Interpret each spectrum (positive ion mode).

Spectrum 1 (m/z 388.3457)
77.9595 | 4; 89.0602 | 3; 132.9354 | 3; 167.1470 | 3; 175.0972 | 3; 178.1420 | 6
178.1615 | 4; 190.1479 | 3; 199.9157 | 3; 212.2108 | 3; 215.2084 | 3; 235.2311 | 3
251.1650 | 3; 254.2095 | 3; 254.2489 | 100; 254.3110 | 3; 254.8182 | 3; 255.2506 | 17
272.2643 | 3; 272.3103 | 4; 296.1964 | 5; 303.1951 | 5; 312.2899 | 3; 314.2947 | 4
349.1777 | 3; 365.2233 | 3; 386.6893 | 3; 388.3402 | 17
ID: Ion C22H46NO4+, likely [M+H]+ of C22H45NO4; structure open. tR 401 s.
Peak assignments: 388.3402 C22H46NO4+ (precursor) | 254.2489 C16H32NO+

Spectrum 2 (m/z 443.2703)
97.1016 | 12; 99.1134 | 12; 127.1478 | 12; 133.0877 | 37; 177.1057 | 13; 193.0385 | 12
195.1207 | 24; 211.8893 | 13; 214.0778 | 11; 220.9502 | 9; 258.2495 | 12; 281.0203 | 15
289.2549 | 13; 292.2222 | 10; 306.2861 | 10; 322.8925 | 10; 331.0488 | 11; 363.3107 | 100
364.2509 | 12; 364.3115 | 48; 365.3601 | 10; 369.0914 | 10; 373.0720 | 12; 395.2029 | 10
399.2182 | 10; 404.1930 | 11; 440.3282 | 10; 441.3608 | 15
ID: Precursor loses SO3 to 363.3107. tR 372 s.

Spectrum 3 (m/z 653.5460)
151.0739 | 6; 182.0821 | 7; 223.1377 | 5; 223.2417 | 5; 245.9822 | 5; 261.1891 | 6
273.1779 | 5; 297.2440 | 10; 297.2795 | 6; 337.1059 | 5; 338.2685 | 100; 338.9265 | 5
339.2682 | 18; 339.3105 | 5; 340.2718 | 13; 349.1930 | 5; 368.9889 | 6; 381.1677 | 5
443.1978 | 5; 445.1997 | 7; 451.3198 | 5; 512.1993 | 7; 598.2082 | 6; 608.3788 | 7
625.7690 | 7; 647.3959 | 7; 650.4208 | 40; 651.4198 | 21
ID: [2M+Na]+ of C18H37NO3; a weak lead is N,N-bis(2-hydroxyethyl)tetradecanamide, CCCCCCCCCCCCCC(=O)N(CCO)CCO or something close to it. This ion alone may not settle the call. tR 361 s.
Peak assignments: 339.2682 C24H35O+ | 297.2795 C19H37O2+ | 297.2440 C18H33O3+ | 273.1779 C11H26N2NaO4+ | 223.2417 C16H31+ | 182.0821 C9H12NO3+ | 151.0739 C7H12NaO2+

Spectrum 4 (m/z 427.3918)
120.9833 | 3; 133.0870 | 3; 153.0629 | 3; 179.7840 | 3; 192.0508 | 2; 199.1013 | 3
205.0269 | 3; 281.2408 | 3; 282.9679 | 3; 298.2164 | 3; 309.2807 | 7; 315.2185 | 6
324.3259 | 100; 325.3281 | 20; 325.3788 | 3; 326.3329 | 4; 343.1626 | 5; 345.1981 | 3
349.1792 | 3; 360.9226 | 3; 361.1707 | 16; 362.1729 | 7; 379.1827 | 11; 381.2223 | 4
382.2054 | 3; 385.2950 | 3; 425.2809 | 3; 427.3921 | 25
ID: Tentative composition C25H51N2O3+. tR 385 s.
Candidates for C25H50N2O3 [M+H]+, with the chance of each: carboxymethyl-dimethyl-[3-(octadecanoylamino)propyl]azanium, CCCCCCCCCCCCCCCCCC(=O)NCCC[N+](C)(C)CC(=O)[O-] 37% | something else 63%
Peak assignments: 427.3921 C25H51N2O3+ (precursor) | 324.3259 C21H42NO+ | 309.2807 C20H37O2+

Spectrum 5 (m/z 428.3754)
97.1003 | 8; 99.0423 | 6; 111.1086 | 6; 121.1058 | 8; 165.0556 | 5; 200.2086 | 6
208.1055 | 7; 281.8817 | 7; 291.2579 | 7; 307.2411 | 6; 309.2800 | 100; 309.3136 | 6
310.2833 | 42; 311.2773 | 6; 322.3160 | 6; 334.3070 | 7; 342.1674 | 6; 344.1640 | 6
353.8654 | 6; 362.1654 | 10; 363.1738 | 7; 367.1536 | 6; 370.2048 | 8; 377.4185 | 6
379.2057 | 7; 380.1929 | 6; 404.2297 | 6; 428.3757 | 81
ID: Tentative composition C25H50NO4+. tR 371 s.
Peak assignments: 428.3757 C25H50NO4+ (precursor) | 309.3136 C21H41O+ | 309.2800 C20H37O2+ | 97.1003 C7H13+

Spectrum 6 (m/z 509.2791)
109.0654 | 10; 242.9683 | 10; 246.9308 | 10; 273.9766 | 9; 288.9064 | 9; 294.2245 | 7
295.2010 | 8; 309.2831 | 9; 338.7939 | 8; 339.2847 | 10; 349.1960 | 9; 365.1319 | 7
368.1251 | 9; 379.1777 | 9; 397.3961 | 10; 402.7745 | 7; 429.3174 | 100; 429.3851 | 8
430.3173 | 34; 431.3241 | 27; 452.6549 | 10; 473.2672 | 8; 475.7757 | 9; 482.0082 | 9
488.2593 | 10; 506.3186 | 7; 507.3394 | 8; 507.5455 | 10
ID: Precursor loses SO3 to 429.3174. tR 377 s.

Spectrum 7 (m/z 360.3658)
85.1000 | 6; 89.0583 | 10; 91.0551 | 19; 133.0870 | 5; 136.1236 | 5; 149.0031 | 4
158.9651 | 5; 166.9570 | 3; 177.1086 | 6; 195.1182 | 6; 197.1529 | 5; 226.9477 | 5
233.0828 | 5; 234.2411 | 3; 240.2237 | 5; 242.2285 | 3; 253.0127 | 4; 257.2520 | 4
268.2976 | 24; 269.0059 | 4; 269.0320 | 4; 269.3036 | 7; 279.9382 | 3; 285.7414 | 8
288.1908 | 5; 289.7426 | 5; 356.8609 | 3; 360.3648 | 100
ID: Ion formula C25H46N+; adduct and structure open. tR 410 s.

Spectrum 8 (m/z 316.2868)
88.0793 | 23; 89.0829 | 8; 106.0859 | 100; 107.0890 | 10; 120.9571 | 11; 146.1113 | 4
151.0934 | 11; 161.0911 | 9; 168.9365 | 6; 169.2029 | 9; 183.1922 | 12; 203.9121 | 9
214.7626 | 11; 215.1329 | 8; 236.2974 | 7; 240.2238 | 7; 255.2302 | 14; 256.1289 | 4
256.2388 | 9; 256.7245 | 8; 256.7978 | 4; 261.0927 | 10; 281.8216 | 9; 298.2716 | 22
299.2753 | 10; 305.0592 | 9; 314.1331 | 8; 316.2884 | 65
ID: Formula candidates: C18H38NO3+ 0.11. tR 366 s.

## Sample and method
Organism or sample type: Homo sapiens
Mass spectrometer: maXis
Study design: Skin molecules were sampled by swabbing the hands of volunteers and their mobile phones to test whether traces of a person can be detected on objects. Runs cover several hand samples per volunteer plus one phone sample.
Method: C18 reverse phase, ESI positive, maXis
Material: hand skin swab
Clinical group: healthy
Extract: ethanol-water (1:1)
Study: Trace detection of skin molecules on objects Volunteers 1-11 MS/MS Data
Keywords: proteomics
